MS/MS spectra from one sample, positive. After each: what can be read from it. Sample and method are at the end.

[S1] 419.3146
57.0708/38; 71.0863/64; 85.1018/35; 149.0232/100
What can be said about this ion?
Small ions: 149.0232 C8H5O3+, 85.1018 C6H13+. Possible markers: 149.0232 (phthalate). No formula scored well. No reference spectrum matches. Observed at 52.9 min.

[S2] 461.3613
57.0708/100 C4H9+; 71.0863/88 C5H11+; 85.1017/94 C6H13+; 99.1173/10 C7H15+; 141.1635/5 C10H21+; 149.0231/95 C8H5O3+; 167.0337/5 C8H7O4+
Which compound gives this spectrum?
[M+H]+ of C29H48O4; a weak lead is CC(C)CCCCCCCCOC(=O)c1ccccc1C(=O)OCCCCCCCC(C)C or something close to it. Class: Benzene and substituted derivatives. Observed at 52.6 min.
Candidates for C29H48O4 [M+H]+, with the chance of each: CC(C)CCCCCCCCOC(=O)c1ccccc1C(=O)OCCCCCCCC(C)C, p=0.16; 1-O-decyl 2-O-undecyl benzene-1,2-dicarboxylate, CCCCCCCCCCCOC(=O)c1ccccc1C(=O)OCCCCCCCCCC, p=0.08; CC(C)CCCCCCCCCCOC(=O)c1ccccc1C(=O)OCCCCCC(C)C, p=0.05; 1-O-decyl 2-O-(9-methyldecyl) benzene-1,2-dicarboxylate, CCCCCCCCCCOC(=O)c1ccccc1C(=O)OCCCCCCCCC(C)C, p=0.04; 2-O-(8-methylnonyl) 1-O-undecyl benzene-1,2-dicarboxylate, CCCCCCCCCCCOC(=O)c1ccccc1C(=O)OCCCCCCCC(C)C, p=0.03; none of these, p=0.64

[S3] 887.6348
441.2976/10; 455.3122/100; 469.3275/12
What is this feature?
Tentative composition C54H88NaO8+. Observed at 53.0 min.

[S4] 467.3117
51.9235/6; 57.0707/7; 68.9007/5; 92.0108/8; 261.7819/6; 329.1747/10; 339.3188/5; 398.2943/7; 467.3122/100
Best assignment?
Composition C28H44NaO4+; not identified further. This ion alone may not settle the call. Observed at 53.2 min.

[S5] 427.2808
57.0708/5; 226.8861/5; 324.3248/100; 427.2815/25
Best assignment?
Composition C25H40NaO4+; not identified further. This ion alone may not settle the call. Much of the strong signal is not assigned to this ion. Observed at 52.8 min.

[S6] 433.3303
57.0708/66 C4H9+; 71.0863/100 C5H11+; 85.1018/69 C6H13+; 99.1170/4 C7H15+; 127.1481/4 C9H19+; 149.0232/87 C8H5O3+
What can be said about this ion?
Ion C27H45O4+, likely [M+H]+ of C27H44O4; structure open. Class: Benzene and substituted derivatives. Observed at 52.4 min.
Candidates for C27H44O4 [M+H]+, with the chance of each: CC(C)CCCCCCCOC(=O)c1ccccc1C(=O)OCCCCCCC(C)C, p=0.14; 2-O-decyl 1-O-nonyl benzene-1,2-dicarboxylate, CCCCCCCCCCOC(=O)c1ccccc1C(=O)OCCCCCCCCC, p=0.09; none of these, p=0.77

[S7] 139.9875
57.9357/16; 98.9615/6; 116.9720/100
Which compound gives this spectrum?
Reads as inorganic or metal-containing ion. Observed at 53.1 min.

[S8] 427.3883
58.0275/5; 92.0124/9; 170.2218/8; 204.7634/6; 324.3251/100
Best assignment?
Tentative composition C25H51N2O3+. This scan alone may not settle the call. Observed at 52.3 min.

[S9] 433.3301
57.0708/50 C4H9+; 71.0863/74 C5H11+; 85.1018/55 C6H13+; 149.0232/100 C8H5O3+
Annotation?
Ion C27H45O4+, likely [M+H]+ of C27H44O4; structure open. Class: Benzene and substituted derivatives. Observed at 53.5 min.
Candidates for C27H44O4 [M+H]+, with the chance of each: CC(C)CCCCCCCOC(=O)c1ccccc1C(=O)OCCCCCCC(C)C, p=0.14; 2-O-decyl 1-O-nonyl benzene-1,2-dicarboxylate, CCCCCCCCCCOC(=O)c1ccccc1C(=O)OCCCCCCCCC, p=0.09; none of these, p=0.77

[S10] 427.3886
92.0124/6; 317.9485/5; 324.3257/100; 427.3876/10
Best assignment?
Ion C25H51N2O3+, likely [M+H]+ of C25H50N2O3; structure open. Observed at 53.1 min.

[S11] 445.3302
55.0552/10 C4H7+; 57.0708/39 C4H9+; 69.0706/8 C5H9+; 71.0863/20 C5H11+; 83.0861/51 C6H11+; 85.1017/30 C6H13+; 92.0122/9; 139.1480/12 C10H19+; 149.0232/100 C8H5O3+; 307.1891/10
Annotation?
Ion C28H45O4+, likely [M+H]+ of C28H44O4; structure open. Observed at 52.5 min.

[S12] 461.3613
57.0708/95 C4H9+; 71.0863/79 C5H11+; 85.1018/83 C6H13+; 99.1174/9 C7H15+; 149.0232/100 C8H5O3+; 167.0341/4 C8H7O4+
What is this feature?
[M+H]+ of C29H48O4; a weak lead is CC(C)CCCCCCCCOC(=O)c1ccccc1C(=O)OCCCCCCCC(C)C or something close to it. Class: Benzene and substituted derivatives. Observed at 53.5 min.
Candidates for C29H48O4 [M+H]+, with the chance of each: CC(C)CCCCCCCCOC(=O)c1ccccc1C(=O)OCCCCCCCC(C)C, p=0.16; 1-O-decyl 2-O-undecyl benzene-1,2-dicarboxylate, CCCCCCCCCCCOC(=O)c1ccccc1C(=O)OCCCCCCCCCC, p=0.08; CC(C)CCCCCCCCCCOC(=O)c1ccccc1C(=O)OCCCCCC(C)C, p=0.05; 1-O-decyl 2-O-(9-methyldecyl) benzene-1,2-dicarboxylate, CCCCCCCCCCOC(=O)c1ccccc1C(=O)OCCCCCCCCC(C)C, p=0.04; 2-O-(8-methylnonyl) 1-O-undecyl benzene-1,2-dicarboxylate, CCCCCCCCCCCOC(=O)c1ccccc1C(=O)OCCCCCCCC(C)C, p=0.03; none of these, p=0.64

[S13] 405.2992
57.0708/95 C4H9+; 71.0862/42 C5H11+; 77.9870/7; 85.1018/38 C6H13+; 85.8721/6; 92.0105/12; 92.0157/9; 145.9016/6; 149.0233/100 C8H5O3+
What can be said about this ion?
Ion C25H41O4+, likely [M+H]+ of C25H40O4; structure open. Class: Benzene and substituted derivatives. Observed at 52.0 min.
Candidates for C25H40O4 [M+H]+, with the chance of each: 1-O-heptyl 2-O-(8-methylnonyl) benzene-1,2-dicarboxylate, CCCCCCCOC(=O)c1ccccc1C(=O)OCCCCCCCC(C)C, p=0.20; CC(C)CCCCCCCOC(=O)c1ccccc1C(=O)OCCCCC(C)C (in silico), p=0.10; CC(C)CCCCCCOC(=O)c1ccccc1C(=O)OCCCCCC(C)C, p=0.05; CCCCCCCCCCOC(=O)c1ccccc1C(=O)OC(C(C)C)C(C)C, p=0.04; none of these, p=0.61

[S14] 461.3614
57.0708/91 C4H9+; 71.0863/86 C5H11+; 85.1018/89 C6H13+; 99.1173/11 C7H15+; 141.1637/4 C10H21+; 149.0232/100 C8H5O3+; 167.0345/4 C8H7O4+
Annotation?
[M+H]+ of C29H48O4; a weak lead is CC(C)CCCCCCCCOC(=O)c1ccccc1C(=O)OCCCCCCCC(C)C or something close to it. Class: Benzene and substituted derivatives. Observed at 52.0 min.
Candidates for C29H48O4 [M+H]+, with the chance of each: CC(C)CCCCCCCCOC(=O)c1ccccc1C(=O)OCCCCCCCC(C)C, p=0.16; 1-O-decyl 2-O-undecyl benzene-1,2-dicarboxylate, CCCCCCCCCCCOC(=O)c1ccccc1C(=O)OCCCCCCCCCC, p=0.08; CC(C)CCCCCCCCCCOC(=O)c1ccccc1C(=O)OCCCCCC(C)C, p=0.05; 1-O-decyl 2-O-(9-methyldecyl) benzene-1,2-dicarboxylate, CCCCCCCCCCOC(=O)c1ccccc1C(=O)OCCCCCCCCC(C)C, p=0.04; 2-O-(8-methylnonyl) 1-O-undecyl benzene-1,2-dicarboxylate, CCCCCCCCCCCOC(=O)c1ccccc1C(=O)OCCCCCCCC(C)C, p=0.03; none of these, p=0.64

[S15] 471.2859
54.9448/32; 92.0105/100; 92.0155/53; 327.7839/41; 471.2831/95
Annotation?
Composition C27H44KO4+; not identified further. This ion alone may not settle the call. Observed at 53.0 min.

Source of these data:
Acquired on: Q Exactive
Material: sewage sludge
Method: iterative inclusion list acquisition
Project: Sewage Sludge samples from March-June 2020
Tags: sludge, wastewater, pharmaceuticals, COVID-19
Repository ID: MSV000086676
